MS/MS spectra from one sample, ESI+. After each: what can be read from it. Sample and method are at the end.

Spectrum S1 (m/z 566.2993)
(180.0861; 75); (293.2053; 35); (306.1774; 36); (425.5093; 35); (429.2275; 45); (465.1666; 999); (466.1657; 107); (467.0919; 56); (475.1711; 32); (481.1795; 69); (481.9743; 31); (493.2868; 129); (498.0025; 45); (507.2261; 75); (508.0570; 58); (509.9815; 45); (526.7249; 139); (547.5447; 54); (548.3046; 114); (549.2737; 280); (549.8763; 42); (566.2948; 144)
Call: Precursor loses NH3 to 549.2737. Eluted at 4.5 min.

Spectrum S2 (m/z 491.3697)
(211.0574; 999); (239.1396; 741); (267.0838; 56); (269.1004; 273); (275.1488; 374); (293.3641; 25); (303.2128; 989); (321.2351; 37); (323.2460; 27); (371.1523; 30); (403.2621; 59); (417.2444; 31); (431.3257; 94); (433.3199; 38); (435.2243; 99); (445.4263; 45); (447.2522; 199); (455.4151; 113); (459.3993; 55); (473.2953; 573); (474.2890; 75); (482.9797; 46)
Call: Tentative composition C28H52NaO5+. Another ion of the same compound would help confirm this. Eluted at 7.2 min.

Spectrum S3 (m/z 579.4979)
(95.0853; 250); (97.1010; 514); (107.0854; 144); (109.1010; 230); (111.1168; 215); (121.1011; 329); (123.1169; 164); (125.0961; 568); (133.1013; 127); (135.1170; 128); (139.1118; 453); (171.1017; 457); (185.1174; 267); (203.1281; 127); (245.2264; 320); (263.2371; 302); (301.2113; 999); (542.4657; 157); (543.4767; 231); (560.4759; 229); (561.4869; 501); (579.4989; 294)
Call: Precursor loses H2O to 561.4869, 2 H2O to 543.4767. Fragments with one fitting formula: 171.1017 C9H15O3+, 139.1118 C9H15O+, 135.1170 C10H15+, 133.1013 C10H13+, 125.0961 C8H13O+, 123.1169 C9H15+, 121.1011 C9H13+, 111.1168 C8H15+, 109.1010 C8H13+, 107.0854 C8H11+, 97.1010 C7H13+, 95.0853 C7H11+. Eluted at 8.6 min.

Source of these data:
Organism: Homo sapiens
MS platform: LTQ Velos ETD
Material: blood plasma
Clinical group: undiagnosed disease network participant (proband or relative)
Method: LC-MS/MS lipidomics, positive mode
Title: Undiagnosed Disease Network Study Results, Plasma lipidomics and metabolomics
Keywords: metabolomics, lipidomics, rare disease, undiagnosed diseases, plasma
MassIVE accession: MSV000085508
